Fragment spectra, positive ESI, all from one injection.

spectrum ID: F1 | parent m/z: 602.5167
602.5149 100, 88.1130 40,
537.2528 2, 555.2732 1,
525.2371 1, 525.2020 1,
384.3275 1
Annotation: Formula candidates: C38H68NO4+ (62% of fragment height). Fragments with one fitting formula: 88.1130 C5H14N+. Observed at 12.6 min.

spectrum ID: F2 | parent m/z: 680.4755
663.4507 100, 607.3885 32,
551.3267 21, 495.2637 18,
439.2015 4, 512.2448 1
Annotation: [M+NH4]+ of C42H63O4P, probably Tris(2,4-di-tert-butylphenyl)phosphate, CC(C)(C)c1ccc(OP(=O)(Oc2ccc(C(C)(C)C)cc2C(C)(C)C)Oc2ccc(C(C)(C)C)cc2C(C)(C)C)c(C(C)(C)C)c1. Observed at 13.1 min.
Peaks:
- 495.2637: C30H40O4P+
- 551.3267: C34H48O4P+
- 607.3885: C38H56O4P+ (C4H11N lost)
- 663.4507: C42H64O4P+ (NH3 lost)
Chance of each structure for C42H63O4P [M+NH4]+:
- Tris(2,4-di-tert-butylphenyl)phosphate, CC(C)(C)c1ccc(OP(=O)(Oc2ccc(C(C)(C)C)cc2C(C)(C)C)Oc2ccc(C(C)(C)C)cc2C(C)(C)C)c(C(C)(C)C)c1: 73%
- tris(3,5-ditert-butylphenyl) phosphate, CC(C)(C)c1cc(OP(=O)(Oc2cc(C(C)(C)C)cc(C(C)(C)C)c2)Oc2cc(C(C)(C)C)cc(C(C)(C)C)c2)cc(C(C)(C)C)c1: 4%
- something else: 23%

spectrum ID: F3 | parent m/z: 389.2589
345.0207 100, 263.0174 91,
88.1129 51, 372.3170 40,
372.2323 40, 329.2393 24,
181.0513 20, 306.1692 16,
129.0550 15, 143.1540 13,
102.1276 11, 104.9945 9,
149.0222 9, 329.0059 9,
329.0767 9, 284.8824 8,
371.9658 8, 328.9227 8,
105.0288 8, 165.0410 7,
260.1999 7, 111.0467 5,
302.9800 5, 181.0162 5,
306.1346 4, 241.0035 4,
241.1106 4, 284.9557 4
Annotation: Neutral losses: NH3 to 372.2323, C2H4O2 to 329.2393. Fragments with one fitting formula: 143.1540 C8H19N2+, 129.0550 C6H9O3+, 102.1276 C6H16N+, 88.1129 C5H14N+. Observed at 13.4 min.

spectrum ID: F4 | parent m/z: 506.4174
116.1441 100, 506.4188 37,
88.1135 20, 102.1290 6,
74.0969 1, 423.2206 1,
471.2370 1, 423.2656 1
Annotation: Formula candidates: C31H56NO4+ (53% of fragment height). Fragments with one fitting formula: 116.1441 C7H18N+. Observed at 13.9 min.

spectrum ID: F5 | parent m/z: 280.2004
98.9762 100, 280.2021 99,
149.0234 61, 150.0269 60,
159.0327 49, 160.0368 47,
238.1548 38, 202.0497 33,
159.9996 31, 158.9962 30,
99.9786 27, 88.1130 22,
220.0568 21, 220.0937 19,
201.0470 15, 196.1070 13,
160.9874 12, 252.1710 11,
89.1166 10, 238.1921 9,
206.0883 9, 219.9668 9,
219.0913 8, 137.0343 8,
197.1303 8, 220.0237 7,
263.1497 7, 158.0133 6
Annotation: Neutral losses: C2H4 to 252.1710, C3H6 to 238.1548. Fragments with one fitting formula: 88.1130 C5H14N+. Observed at 16.7 min.

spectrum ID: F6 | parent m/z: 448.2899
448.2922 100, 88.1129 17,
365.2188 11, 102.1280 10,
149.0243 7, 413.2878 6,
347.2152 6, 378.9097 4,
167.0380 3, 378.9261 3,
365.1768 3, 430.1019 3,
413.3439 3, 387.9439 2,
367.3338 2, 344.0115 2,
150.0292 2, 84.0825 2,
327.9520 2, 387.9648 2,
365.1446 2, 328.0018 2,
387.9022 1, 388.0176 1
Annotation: Fragments with one fitting formula: 102.1280 C6H16N+, 88.1129 C5H14N+. Observed at 17.0 min.

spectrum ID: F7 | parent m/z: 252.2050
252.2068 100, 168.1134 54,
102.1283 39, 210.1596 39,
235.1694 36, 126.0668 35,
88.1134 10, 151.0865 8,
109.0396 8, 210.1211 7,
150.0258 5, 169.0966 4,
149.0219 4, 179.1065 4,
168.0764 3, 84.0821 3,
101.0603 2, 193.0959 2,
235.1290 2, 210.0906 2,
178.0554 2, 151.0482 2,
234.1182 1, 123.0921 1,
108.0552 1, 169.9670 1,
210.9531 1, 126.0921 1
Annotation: Formula candidates: C14H26N3O+ (64% of fragment height). Neutral losses: C3H6 to 210.1596. Fragments with one fitting formula: 109.0396 C5H5N2O+, 102.1283 C6H16N+. Observed at 17.3 min.

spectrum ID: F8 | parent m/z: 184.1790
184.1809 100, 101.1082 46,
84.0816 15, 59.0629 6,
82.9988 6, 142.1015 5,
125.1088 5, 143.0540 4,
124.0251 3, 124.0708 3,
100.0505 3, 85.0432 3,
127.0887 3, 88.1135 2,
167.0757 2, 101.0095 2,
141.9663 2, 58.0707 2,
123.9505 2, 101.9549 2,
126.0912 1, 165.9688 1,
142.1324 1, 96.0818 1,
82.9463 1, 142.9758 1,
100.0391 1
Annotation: No annotation. Observed at 17.5 min.

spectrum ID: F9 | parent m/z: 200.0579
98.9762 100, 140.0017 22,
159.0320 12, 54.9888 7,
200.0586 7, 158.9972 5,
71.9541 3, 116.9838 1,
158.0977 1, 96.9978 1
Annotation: Probably not a sample metabolite as such: calcium adduct ion, CaC7H14NO3+. Observed at 18.0 min.

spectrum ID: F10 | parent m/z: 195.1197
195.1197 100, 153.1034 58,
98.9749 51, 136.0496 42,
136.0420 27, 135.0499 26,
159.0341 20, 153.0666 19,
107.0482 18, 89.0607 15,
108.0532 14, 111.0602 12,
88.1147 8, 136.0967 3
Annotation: Tentative composition C11H16NO2+. The selected precursor is its M+1 isotope peak. Observed at 18.2 min.

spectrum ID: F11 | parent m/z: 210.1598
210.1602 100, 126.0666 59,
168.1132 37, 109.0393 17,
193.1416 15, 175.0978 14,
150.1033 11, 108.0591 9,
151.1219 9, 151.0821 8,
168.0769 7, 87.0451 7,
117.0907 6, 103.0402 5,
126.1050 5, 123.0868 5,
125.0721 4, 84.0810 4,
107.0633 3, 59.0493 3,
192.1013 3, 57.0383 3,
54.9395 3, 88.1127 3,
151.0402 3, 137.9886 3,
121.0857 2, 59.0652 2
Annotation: Likely formula C11H19N3O ([M+H]+, ion C11H20N3O+). Observed at 18.5 min.
Peaks:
- 59.0493: C3H7O+
- 84.0810: C5H10N+
- 88.1127: C5H14N+
- 109.0393: C5H5N2O+
- 125.0721: C6H9N2O+ (C5H11N lost)
- 126.0666: C5H8N3O+ (C6H12 lost)
- 150.1033: C8H12N3+ (C3H8O lost)
- 151.1219: C9H15N2+ (C2H5NO lost)
- 168.1132: C8H14N3O+ (C3H6 lost)
- 210.1602: precursor

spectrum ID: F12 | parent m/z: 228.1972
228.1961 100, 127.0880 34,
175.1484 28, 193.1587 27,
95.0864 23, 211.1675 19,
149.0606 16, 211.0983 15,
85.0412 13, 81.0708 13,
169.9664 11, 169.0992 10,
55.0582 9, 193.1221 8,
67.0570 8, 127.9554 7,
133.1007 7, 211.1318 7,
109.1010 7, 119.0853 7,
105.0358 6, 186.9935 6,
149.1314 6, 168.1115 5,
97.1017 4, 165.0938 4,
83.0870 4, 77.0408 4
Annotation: The ion is C13H26NO2+. Observed at 18.5 min.

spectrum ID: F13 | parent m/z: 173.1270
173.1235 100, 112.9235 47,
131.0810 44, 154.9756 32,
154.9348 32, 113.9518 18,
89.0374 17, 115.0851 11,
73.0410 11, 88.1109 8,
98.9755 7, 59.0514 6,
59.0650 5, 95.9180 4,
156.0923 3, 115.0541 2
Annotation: Neutral losses: C3H6 to 131.0810. Fragments with one fitting formula: 131.0810 C5H11N2O2+. Observed at 18.5 min.

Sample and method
Sample origin: Homo sapiens
This injection: treatment: peak exercise; clinical group: scleroderma, low risk of PAH; method: reversed-phase LC-MS, positive mode, QTOF; material: plasma
Dataset: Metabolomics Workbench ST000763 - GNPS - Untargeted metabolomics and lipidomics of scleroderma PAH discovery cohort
